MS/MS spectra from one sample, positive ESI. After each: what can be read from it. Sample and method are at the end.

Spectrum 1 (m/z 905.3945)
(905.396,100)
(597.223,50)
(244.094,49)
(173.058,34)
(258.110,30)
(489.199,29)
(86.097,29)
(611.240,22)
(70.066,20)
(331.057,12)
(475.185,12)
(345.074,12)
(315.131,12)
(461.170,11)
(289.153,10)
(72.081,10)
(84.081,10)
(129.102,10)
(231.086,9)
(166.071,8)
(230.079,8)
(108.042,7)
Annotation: Fragments with one fitting formula: 129.102 C6H13N2O+, 86.097 C5H12N+, 84.081 C5H10N+, 72.081 C4H10N+, 70.066 C4H8N+. Eluted at 3.9 min.

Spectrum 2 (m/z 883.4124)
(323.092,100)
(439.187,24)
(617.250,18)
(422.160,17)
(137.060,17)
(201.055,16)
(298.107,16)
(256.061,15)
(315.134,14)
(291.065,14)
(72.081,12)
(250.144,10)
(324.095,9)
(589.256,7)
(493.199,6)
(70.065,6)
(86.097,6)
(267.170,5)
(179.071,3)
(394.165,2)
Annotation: Fragments with one fitting formula: 86.097 C5H12N+, 72.081 C4H10N+, 70.065 C4H8N+. Eluted at 3.9 min.

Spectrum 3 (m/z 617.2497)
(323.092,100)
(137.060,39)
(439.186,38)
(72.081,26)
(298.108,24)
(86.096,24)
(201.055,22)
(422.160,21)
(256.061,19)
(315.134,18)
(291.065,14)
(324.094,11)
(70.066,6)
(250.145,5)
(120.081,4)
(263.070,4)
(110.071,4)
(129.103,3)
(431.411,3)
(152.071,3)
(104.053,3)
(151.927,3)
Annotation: Fragments with one fitting formula: 86.096 C5H12N+, 72.081 C4H10N+, 70.066 C4H8N+. Formula candidates: C34H37N2O9+ 0.20. Eluted at 3.9 min.

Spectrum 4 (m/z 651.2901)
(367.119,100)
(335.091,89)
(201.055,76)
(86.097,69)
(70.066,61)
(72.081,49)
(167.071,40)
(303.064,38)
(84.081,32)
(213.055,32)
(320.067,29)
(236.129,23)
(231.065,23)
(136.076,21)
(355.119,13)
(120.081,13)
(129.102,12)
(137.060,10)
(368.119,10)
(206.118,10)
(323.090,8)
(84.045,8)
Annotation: Tentative composition C35H43N2O10+. Estimated probability 0.76. Eluted at 3.9 min.
Peak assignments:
  367.119 = C21H19O6+
  355.119 = C20H19O6+
  335.091 = C20H15O5+
  323.090 = C19H15O5+
  320.067 = C19H12O5+•
  236.129 = C13H18NO3+
  231.065 = C13H11O4+
  213.055 = C13H9O3+
  206.118 = C12H16NO2+
  201.055 = C12H9O3+
  167.071 = C9H11O3+
  137.060 = C8H9O2+
  136.076 = C8H10NO+
  129.102 = C6H13N2O+
  120.081 = C8H10N+
  86.097 = C5H12N+
  84.081 = C5H10N+
  84.045 = C4H6NO+
  72.081 = C4H10N+
  70.066 = C4H8N+

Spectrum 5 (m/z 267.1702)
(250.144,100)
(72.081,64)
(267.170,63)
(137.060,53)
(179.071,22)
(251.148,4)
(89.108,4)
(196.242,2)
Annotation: Tentatively COc1cc(CCC(=O)NCCCCN)ccc1O or a related isomer (C14H22N2O3, [M+H]+). Estimated probability 0.53. Eluted at 3.9 min.
Ranked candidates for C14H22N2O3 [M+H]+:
  COc1cc(CCC(=O)NCCCCN)ccc1O: 0.45
  something else: 0.55
Peak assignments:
  267.170 = C14H23N2O3+ (precursor)
  250.144 = C14H20NO3+ (loss of NH3)
  179.071 = C10H11O3+ (loss of C4H12N2)
  137.060 = C8H9O2+
  72.081 = C4H10N+

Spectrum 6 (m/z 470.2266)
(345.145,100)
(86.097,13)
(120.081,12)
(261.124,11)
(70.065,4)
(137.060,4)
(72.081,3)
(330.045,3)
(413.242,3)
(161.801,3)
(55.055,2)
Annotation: Tentative composition C23H33N3NaO6+. Another ion of the same compound would help confirm this. Estimated probability 0.86. Eluted at 3.9 min.
Peak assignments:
  261.124 = C14H17N2O3+
  120.081 = C8H10N+
  86.097 = C5H12N+

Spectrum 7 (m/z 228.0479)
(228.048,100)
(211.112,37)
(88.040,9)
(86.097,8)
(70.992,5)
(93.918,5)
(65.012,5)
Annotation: Tentative composition C13H10NOS+. A better scan would help confirm this. Eluted at 4.0 min.

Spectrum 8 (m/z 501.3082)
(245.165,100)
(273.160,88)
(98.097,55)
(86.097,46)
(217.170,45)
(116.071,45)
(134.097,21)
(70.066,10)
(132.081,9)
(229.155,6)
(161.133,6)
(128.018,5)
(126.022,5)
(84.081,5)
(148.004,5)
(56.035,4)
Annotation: Fragments with one fitting formula: 161.133 C12H17+, 134.097 C9H12N+, 132.081 C9H10N+, 116.071 C5H10NO2+, 98.097 C6H12N+, 86.097 C5H12N+, 84.081 C5H10N+, 70.066 C4H8N+. Eluted at 4.0 min.

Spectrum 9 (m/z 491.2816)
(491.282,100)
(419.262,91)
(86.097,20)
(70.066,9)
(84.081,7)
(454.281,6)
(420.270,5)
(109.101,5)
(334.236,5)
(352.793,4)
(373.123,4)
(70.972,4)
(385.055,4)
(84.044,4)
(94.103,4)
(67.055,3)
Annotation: Fragments with one fitting formula: 109.101 C8H13+, 86.097 C5H12N+, 84.081 C5H10N+, 70.066 C4H8N+. Eluted at 4.0 min.

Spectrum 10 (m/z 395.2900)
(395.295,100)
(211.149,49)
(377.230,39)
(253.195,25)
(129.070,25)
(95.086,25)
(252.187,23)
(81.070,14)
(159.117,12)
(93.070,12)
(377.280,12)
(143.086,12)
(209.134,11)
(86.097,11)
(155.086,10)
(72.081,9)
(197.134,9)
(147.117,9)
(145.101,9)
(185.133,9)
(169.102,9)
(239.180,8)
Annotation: Neutral losses: H2O to 377.280. Fragments with one fitting formula: 169.102 C13H13+, 159.117 C12H15+, 155.086 C12H11+, 147.117 C11H15+, 143.086 C11H11+, 129.070 C10H9+, 95.086 C7H11+, 93.070 C7H9+, 86.097 C5H12N+, 81.070 C6H9+, 72.081 C4H10N+. Eluted at 4.1 min.

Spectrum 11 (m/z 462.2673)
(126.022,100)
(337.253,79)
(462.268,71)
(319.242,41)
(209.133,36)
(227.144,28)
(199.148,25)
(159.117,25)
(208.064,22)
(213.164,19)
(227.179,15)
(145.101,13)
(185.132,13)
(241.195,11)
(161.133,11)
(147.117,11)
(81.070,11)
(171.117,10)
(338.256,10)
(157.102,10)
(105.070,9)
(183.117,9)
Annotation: Tentative composition C26H40NO4S+. Estimated probability 0.64. Eluted at 4.1 min.
Peak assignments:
  462.268 = C26H40NO4S+ (precursor)
  337.253 = C24H33O+
  319.242 = C24H31+
  241.195 = C18H25+
  227.179 = C17H23+
  227.144 = C16H19O+
  213.164 = C16H21+
  209.133 = C16H17+
  208.064 = C7H14NO4S+
  199.148 = C15H19+
  185.132 = C14H17+
  183.117 = C14H15+
  171.117 = C13H15+
  161.133 = C12H17+
  159.117 = C12H15+
  157.102 = C12H13+
  147.117 = C11H15+
  145.101 = C11H13+
  126.022 = C2H8NO3S+
  105.070 = C8H9+
  81.070 = C6H9+

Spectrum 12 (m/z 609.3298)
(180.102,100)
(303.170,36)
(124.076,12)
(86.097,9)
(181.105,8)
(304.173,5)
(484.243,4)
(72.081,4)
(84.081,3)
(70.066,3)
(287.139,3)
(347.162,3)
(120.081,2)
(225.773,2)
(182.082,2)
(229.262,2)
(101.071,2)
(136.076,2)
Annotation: Tentative composition C33H45N4O7+. Estimated probability 0.52. Eluted at 4.1 min.
Peak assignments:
  484.243 = C26H34N3O6+
  303.170 = C17H23N2O3+
  180.102 = C10H14NO2+
  124.076 = C7H10NO+
  86.097 = C5H12N+

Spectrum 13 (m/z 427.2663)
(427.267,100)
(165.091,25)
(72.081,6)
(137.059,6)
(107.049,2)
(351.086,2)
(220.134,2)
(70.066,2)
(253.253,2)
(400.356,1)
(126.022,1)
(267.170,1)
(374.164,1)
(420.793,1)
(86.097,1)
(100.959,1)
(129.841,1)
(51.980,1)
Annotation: Fragments with one fitting formula: 86.097 C5H12N+, 72.081 C4H10N+, 70.066 C4H8N+. Eluted at 4.1 min.

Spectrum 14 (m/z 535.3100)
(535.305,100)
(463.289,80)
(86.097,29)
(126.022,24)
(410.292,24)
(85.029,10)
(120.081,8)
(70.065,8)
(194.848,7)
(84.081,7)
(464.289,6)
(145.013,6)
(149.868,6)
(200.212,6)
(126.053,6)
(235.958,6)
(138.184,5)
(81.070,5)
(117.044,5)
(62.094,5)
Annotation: Fragments with one fitting formula: 120.081 C8H10N+, 117.044 C7H5N2+, 86.097 C5H12N+, 85.029 C4H5O2+, 84.081 C5H10N+, 81.070 C6H9+, 70.065 C4H8N+. Eluted at 4.1 min.

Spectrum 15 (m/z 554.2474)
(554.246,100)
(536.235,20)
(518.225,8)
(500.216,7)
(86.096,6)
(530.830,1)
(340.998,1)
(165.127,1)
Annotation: Neutral losses: 3 H2O to 500.216. Fragments with one fitting formula: 86.096 C5H12N+. Formula candidates: C30H34F2N3O5+ 0.17. Eluted at 4.1 min.

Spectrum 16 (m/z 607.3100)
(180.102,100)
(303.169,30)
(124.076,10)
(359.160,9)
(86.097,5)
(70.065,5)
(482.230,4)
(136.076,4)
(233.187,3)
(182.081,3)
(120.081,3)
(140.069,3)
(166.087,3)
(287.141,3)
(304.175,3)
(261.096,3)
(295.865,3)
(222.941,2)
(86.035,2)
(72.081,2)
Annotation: Tentative composition C33H43N4O7+. Estimated probability 0.72. Eluted at 4.1 min.
Peak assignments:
  482.230 = C26H32N3O6+
  359.160 = C19H23N2O5+
  303.169 = C17H23N2O3+
  180.102 = C10H14NO2+
  136.076 = C8H10NO+
  124.076 = C7H10NO+
  86.097 = C5H12N+
  70.065 = C4H8N+

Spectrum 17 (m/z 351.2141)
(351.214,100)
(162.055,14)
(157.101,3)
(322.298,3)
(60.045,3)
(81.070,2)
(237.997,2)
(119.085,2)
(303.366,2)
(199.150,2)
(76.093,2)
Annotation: Fragments with one fitting formula: 157.101 C12H13+, 81.070 C6H9+, 60.045 C2H6NO+. Eluted at 4.1 min.

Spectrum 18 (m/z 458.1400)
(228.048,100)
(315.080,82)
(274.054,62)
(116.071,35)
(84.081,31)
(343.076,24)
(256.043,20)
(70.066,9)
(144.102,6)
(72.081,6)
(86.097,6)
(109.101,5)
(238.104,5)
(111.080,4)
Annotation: Tentative composition C22H24N3O6S+. Estimated probability 0.65. Eluted at 4.2 min.
Ranked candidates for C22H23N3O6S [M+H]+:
  O=C(NC(CO)C(=O)N1CCCC1C(=O)O)C1CSC(c2ccc3ccccc3c2O)=N1 (in silico): 0.16
  something else: 0.84
Peak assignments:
  343.076 = C17H15N2O4S+
  315.080 = C16H15N2O3S+
  274.054 = C14H12NO3S+
  256.043 = C14H10NO2S+
  238.104 = C7H16N3O6+
  228.048 = C13H10NOS+
  144.102 = C7H14NO2+
  116.071 = C5H10NO2+
  111.080 = C7H11O+
  109.101 = C8H13+
  86.097 = C5H12N+
  84.081 = C5H10N+
  72.081 = C4H10N+
  70.066 = C4H8N+

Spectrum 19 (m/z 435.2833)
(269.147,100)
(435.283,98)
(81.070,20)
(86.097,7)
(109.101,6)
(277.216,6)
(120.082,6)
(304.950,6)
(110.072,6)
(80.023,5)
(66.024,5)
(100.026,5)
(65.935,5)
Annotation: Fragments with one fitting formula: 109.101 C8H13+, 86.097 C5H12N+, 81.070 C6H9+. Eluted at 4.2 min.

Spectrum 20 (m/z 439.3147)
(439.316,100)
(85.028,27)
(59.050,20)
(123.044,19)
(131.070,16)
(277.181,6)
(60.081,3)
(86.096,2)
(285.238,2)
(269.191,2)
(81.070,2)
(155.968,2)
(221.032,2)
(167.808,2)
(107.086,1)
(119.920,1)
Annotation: Fragments with one fitting formula: 107.086 C8H11+, 86.096 C5H12N+, 85.028 C4H5O2+, 81.070 C6H9+, 60.081 C3H10N+, 59.050 C3H7O+. Eluted at 4.2 min.

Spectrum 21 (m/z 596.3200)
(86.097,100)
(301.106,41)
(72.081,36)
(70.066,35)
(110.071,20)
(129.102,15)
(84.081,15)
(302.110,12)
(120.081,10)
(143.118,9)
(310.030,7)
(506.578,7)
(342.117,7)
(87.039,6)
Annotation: Fragments with one fitting formula: 143.118 C7H15N2O+, 129.102 C6H13N2O+, 120.081 C8H10N+, 110.071 C5H8N3+, 86.097 C5H12N+, 84.081 C5H10N+, 72.081 C4H10N+, 70.066 C4H8N+. Eluted at 4.2 min.

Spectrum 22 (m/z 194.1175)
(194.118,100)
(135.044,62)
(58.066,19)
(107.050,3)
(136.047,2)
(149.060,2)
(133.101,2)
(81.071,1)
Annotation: Tentatively (4-carboxyphenyl)methyl-trimethylazanium, C[N+](C)(C)Cc1ccc(C(=O)O)cc1 (C11H16NO2, [M]+). Estimated probability 0.58. Eluted at 4.2 min.
Ranked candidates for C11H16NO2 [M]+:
  (4-carboxyphenyl)methyl-trimethylazanium, C[N+](C)(C)Cc1ccc(C(=O)O)cc1: 0.58
  (3-carboxyphenyl)methyl-trimethylazanium, C[N+](C)(C)Cc1cccc(C(=O)O)c1: 0.06
  something else: 0.36
Peak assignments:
  194.118 = C11H16NO2+ (precursor)
  135.044 = C8H7O2+ (loss of C3H9N)
  107.050 = C7H7O+ (loss of C4H9NO)
  58.066 = C3H8N+

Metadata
Organism or sample type: Mus musculus
MS platform: Q Exactive
Method: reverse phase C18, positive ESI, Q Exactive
Extract: methanol-water (1:1)
Study: ABX 3D Mouse Plates 1-16
Keywords: 3DMouse
